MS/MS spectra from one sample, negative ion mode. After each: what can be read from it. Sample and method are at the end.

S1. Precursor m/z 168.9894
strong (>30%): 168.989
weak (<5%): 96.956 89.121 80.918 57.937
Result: Reads as inorganic or metal-containing ion. Estimated probability 0.65. RT 1448 s. CE 25.

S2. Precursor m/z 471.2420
strong (>30%): 471.242 [precursor] 202.079
medium (5-30%): 202.101 202.050 96.960 [HO4S-]
weak (<5%): 202.108
Result: [M-H]- of C24H40O7S; a weak lead is CC(CCC(=O)O)C1CCC2C3CCC4CC(OS(=O)(=O)O)CCC4(C)C3CC(O)C12C or something close to it. Estimated probability 0.50. RT 1546 s. CE 25.
Chance of each structure for C24H40O7S [M-H]-: Chenodeoxycholic acid sulfate, CC(CCC(=O)O)C1CCC2C3C(OS(=O)(=O)O)CC4CC(O)CCC4(C)C3CCC12C 0.08; deoxycholic acid 12-sulfate, CC(CCC(=O)O)C1CCC2C3CCC4CC(O)CCC4(C)C3CC(OS(=O)(=O)O)C12C 0.07; deoxycholic acid sulfate, CC(CCC(=O)OS(=O)(=O)O)C1CCC2C3C(O)CC4CCCCC4(C)C3CC(O)C12C 0.05; CC(CCC(=O)O)C1CCC2C3CCC4CC(OS(=O)(=O)O)CCC4(C)C3CC(O)C12C 0.03; not listed 0.77

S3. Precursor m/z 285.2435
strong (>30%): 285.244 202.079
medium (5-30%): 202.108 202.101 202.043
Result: Tentative composition C17H33O3-. Some main peaks are unassigned, so the spectrum may be mixed. RT 1415 s. CE 25.

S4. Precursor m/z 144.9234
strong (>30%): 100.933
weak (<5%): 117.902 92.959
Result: Reads as inorganic or metal-containing ion. A better scan would help confirm this. Estimated probability 0.78. RT 1546 s. CE 25.

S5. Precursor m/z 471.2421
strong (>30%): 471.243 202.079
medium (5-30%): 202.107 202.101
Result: [M-H]- of C24H40O7S; a weak lead is CC(CCC(=O)O)C1CCC2C3CCC4CC(OS(=O)(=O)O)CCC4(C)C3CC(O)C12C or something close to it. Estimated probability 0.50. RT 1527 s. CE 25.
Chance of each structure for C24H40O7S [M-H]-: Chenodeoxycholic acid sulfate, CC(CCC(=O)O)C1CCC2C3C(OS(=O)(=O)O)CC4CC(O)CCC4(C)C3CCC12C 0.08; deoxycholic acid 12-sulfate, CC(CCC(=O)O)C1CCC2C3CCC4CC(O)CCC4(C)C3CC(OS(=O)(=O)O)C12C 0.07; deoxycholic acid sulfate, CC(CCC(=O)OS(=O)(=O)O)C1CCC2C3C(O)CC4CCCCC4(C)C3CC(O)C12C 0.05; CC(CCC(=O)O)C1CCC2C3CCC4CC(OS(=O)(=O)O)CCC4(C)C3CC(O)C12C 0.03; not listed 0.77

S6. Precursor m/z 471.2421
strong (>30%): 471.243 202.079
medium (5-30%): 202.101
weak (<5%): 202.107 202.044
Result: [M-H]- of C24H40O7S; a weak lead is CC(CCC(=O)O)C1CCC2C3CCC4CC(OS(=O)(=O)O)CCC4(C)C3CC(O)C12C or something close to it. Estimated probability 0.50. RT 1519 s. CE 25.
Chance of each structure for C24H40O7S [M-H]-: Chenodeoxycholic acid sulfate, CC(CCC(=O)O)C1CCC2C3C(OS(=O)(=O)O)CC4CC(O)CCC4(C)C3CCC12C 0.08; deoxycholic acid 12-sulfate, CC(CCC(=O)O)C1CCC2C3CCC4CC(O)CCC4(C)C3CC(OS(=O)(=O)O)C12C 0.07; deoxycholic acid sulfate, CC(CCC(=O)OS(=O)(=O)O)C1CCC2C3C(O)CC4CCCCC4(C)C3CC(O)C12C 0.05; CC(CCC(=O)O)C1CCC2C3CCC4CC(OS(=O)(=O)O)CCC4(C)C3CC(O)C12C 0.03; not listed 0.77

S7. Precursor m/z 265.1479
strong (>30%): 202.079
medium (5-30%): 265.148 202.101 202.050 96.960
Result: Ion formula C12H25O4S-; adduct and structure open. Some main peaks are unassigned, so the spectrum may be mixed. RT 1420 s. CE 25.

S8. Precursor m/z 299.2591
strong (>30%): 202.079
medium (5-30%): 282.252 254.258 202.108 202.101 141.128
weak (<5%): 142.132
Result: Ion formula C18H35O3-; adduct and structure open. Some main peaks are unassigned, so the spectrum may be mixed. RT 1492 s. CE 25.

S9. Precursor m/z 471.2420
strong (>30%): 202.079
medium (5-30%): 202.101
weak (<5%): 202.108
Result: [M-H]- of C24H40O7S; a weak lead is CC(CCC(=O)O)C1CCC2C3CCC4CC(OS(=O)(=O)O)CCC4(C)C3CC(O)C12C or something close to it. Estimated probability 0.50. RT 1513 s. CE 25.
Chance of each structure for C24H40O7S [M-H]-: Chenodeoxycholic acid sulfate, CC(CCC(=O)O)C1CCC2C3C(OS(=O)(=O)O)CC4CC(O)CCC4(C)C3CCC12C 0.08; deoxycholic acid 12-sulfate, CC(CCC(=O)O)C1CCC2C3CCC4CC(O)CCC4(C)C3CC(OS(=O)(=O)O)C12C 0.07; deoxycholic acid sulfate, CC(CCC(=O)OS(=O)(=O)O)C1CCC2C3C(O)CC4CCCCC4(C)C3CC(O)C12C 0.05; CC(CCC(=O)O)C1CCC2C3CCC4CC(OS(=O)(=O)O)CCC4(C)C3CC(O)C12C 0.03; not listed 0.77

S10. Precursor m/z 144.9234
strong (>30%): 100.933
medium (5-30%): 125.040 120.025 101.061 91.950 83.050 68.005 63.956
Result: Reads as inorganic or metal-containing ion. Estimated probability 0.80. RT 1512 s. CE 25.

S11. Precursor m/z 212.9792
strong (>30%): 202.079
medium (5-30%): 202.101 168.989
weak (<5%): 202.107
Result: Ion formula C4F7O2-; adduct and structure open. Some main peaks are unassigned, so the spectrum may be mixed. RT 1465 s. CE 25.

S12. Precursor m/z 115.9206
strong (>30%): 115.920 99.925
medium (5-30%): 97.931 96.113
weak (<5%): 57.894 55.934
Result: Reads as inorganic or metal-containing ion. Estimated probability 0.65. RT 1473 s. CE 25.

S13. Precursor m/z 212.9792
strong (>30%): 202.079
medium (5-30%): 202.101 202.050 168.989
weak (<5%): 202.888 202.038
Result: Ion formula C4F7O2-; adduct and structure open. Some main peaks are unassigned, so the spectrum may be mixed. RT 1430 s. CE 25.

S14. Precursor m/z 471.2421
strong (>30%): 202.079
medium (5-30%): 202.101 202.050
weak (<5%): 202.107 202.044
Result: [M-H]- of C24H40O7S; a weak lead is CC(CCC(=O)O)C1CCC2C3CCC4CC(OS(=O)(=O)O)CCC4(C)C3CC(O)C12C or something close to it. Estimated probability 0.50. RT 1538 s. CE 25.
Chance of each structure for C24H40O7S [M-H]-: Chenodeoxycholic acid sulfate, CC(CCC(=O)O)C1CCC2C3C(OS(=O)(=O)O)CC4CC(O)CCC4(C)C3CCC12C 0.08; deoxycholic acid 12-sulfate, CC(CCC(=O)O)C1CCC2C3CCC4CC(O)CCC4(C)C3CC(OS(=O)(=O)O)C12C 0.07; deoxycholic acid sulfate, CC(CCC(=O)OS(=O)(=O)O)C1CCC2C3C(O)CC4CCCCC4(C)C3CC(O)C12C 0.05; CC(CCC(=O)O)C1CCC2C3CCC4CC(OS(=O)(=O)O)CCC4(C)C3CC(O)C12C 0.03; not listed 0.77

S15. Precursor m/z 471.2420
strong (>30%): 202.079
medium (5-30%): 202.101 202.050 96.960 [HO4S-]
weak (<5%): 202.107
Result: [M-H]- of C24H40O7S; a weak lead is CC(CCC(=O)O)C1CCC2C3CCC4CC(OS(=O)(=O)O)CCC4(C)C3CC(O)C12C or something close to it. Estimated probability 0.50. RT 1546 s. CE 25.
Chance of each structure for C24H40O7S [M-H]-: Chenodeoxycholic acid sulfate, CC(CCC(=O)O)C1CCC2C3C(OS(=O)(=O)O)CC4CC(O)CCC4(C)C3CCC12C 0.08; deoxycholic acid 12-sulfate, CC(CCC(=O)O)C1CCC2C3CCC4CC(O)CCC4(C)C3CC(OS(=O)(=O)O)C12C 0.07; deoxycholic acid sulfate, CC(CCC(=O)OS(=O)(=O)O)C1CCC2C3C(O)CC4CCCCC4(C)C3CC(O)C12C 0.05; CC(CCC(=O)O)C1CCC2C3CCC4CC(OS(=O)(=O)O)CCC4(C)C3CC(O)C12C 0.03; not listed 0.77

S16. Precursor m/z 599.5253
strong (>30%): 300.263 299.259 [C18H35O3-]
medium (5-30%): 202.079
Result: Tentative composition C36H71O6-. Estimated probability 0.88. RT 1493 s. CE 25.

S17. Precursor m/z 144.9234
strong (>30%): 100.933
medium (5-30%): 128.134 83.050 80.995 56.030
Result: Reads as inorganic or metal-containing ion. A better scan would help confirm this. Estimated probability 0.78. RT 1530 s. CE 25.

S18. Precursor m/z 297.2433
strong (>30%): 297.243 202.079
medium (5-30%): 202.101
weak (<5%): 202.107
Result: Ion C18H33O3-, likely [M-H]- of C18H34O3; structure open. Some main peaks are unassigned, so the spectrum may be mixed. RT 1532 s. CE 25.

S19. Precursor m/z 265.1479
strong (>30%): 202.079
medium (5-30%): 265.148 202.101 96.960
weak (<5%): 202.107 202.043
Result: Ion formula C12H25O4S-; adduct and structure open. Some main peaks are unassigned, so the spectrum may be mixed. RT 1402 s. CE 25.

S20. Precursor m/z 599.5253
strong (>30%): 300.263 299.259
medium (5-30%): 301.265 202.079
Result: Ion formula C36H71O6-; adduct and structure open. Some main peaks are unassigned, so the spectrum may be mixed. RT 1493 s. CE 25.

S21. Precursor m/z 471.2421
strong (>30%): 471.242 [precursor] 202.079
medium (5-30%): 202.101 202.050 202.044 96.960 [HO4S-]
weak (<5%): 202.107
Result: [M-H]- of C24H40O7S; a weak lead is CC(CCC(=O)O)C1CCC2C3CCC4CC(OS(=O)(=O)O)CCC4(C)C3CC(O)C12C or something close to it. Estimated probability 0.50. RT 1539 s. CE 25.
Chance of each structure for C24H40O7S [M-H]-: Chenodeoxycholic acid sulfate, CC(CCC(=O)O)C1CCC2C3C(OS(=O)(=O)O)CC4CC(O)CCC4(C)C3CCC12C 0.08; deoxycholic acid 12-sulfate, CC(CCC(=O)O)C1CCC2C3CCC4CC(O)CCC4(C)C3CC(OS(=O)(=O)O)C12C 0.07; deoxycholic acid sulfate, CC(CCC(=O)OS(=O)(=O)O)C1CCC2C3C(O)CC4CCCCC4(C)C3CC(O)C12C 0.05; CC(CCC(=O)O)C1CCC2C3CCC4CC(OS(=O)(=O)O)CCC4(C)C3CC(O)C12C 0.03; not listed 0.77

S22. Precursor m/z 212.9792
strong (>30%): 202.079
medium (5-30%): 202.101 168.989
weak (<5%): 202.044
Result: Ion formula C4F7O2-; adduct and structure open. Some main peaks are unassigned, so the spectrum may be mixed. RT 1438 s. CE 25.

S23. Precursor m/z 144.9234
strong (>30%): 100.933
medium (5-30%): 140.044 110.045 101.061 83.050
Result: Mass differences fit CO2 to 100.933. Formula: undetermined. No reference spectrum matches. RT 1429 s. CE 25.

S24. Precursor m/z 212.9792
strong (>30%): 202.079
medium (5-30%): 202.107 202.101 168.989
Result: Ion formula C4F7O2-; adduct and structure open. Some main peaks are unassigned, so the spectrum may be mixed. RT 1511 s. CE 25.

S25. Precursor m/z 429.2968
strong (>30%): 429.297 [precursor] 202.079 141.067 [C6H9N2O2-]
medium (5-30%): 400.290 399.286 [C21H39N2O5- loss of CH2O] 342.265 [C19H36NO4- loss of C3H5NO2] 202.101 202.050 [C11H8NO3-] 173.057 [C6H9N2O4-] 159.077 [C6H11N2O3-] 131.046 [C4H7N2O3-] 129.067 [C5H9N2O2-] 117.067 [C4H9N2O2-] 104.035 [C3H6NO3-] 99.056 [C4H7N2O-] 87.056 [C3H7N2O-] 74.024 [C2H4NO2-]
weak (<5%): 98.025 [C4H4NO2-]
Result: Ion C22H41N2O6-, likely [M-H]- of C22H42N2O6; structure open. Likely class: Carboxylic acids and derivatives. A better scan would help confirm this. Estimated probability 0.93. RT 1421 s. CE 25.
Chance of each structure for C22H42N2O6 [M-H]-: N-3-hydroxy-13-methyl-hexadecanoyl glycyl-serine, CC(C)CCCCCCCCCCCC(O)CC(=O)NCC(=O)NC(CO)C(=O)O 0.22; CCCCCCCCCCCCCCC(O)CC(=O)NCC(=O)NC(CO)C(=O)O (in silico) 0.07; not listed 0.71

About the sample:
Species: Homo sapiens
Acquired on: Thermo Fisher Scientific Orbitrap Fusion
Material: infant stool
Extract: methanol
Clinical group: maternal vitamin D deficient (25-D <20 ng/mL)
Sample: chromatography: Reversed phase; Phenomenex Luna C18 (100 mm x 1 mm, 3-micron, 100 angstrom Pore); sample source: Infant Stool MS Ionization; vitamin d status: Low
Study: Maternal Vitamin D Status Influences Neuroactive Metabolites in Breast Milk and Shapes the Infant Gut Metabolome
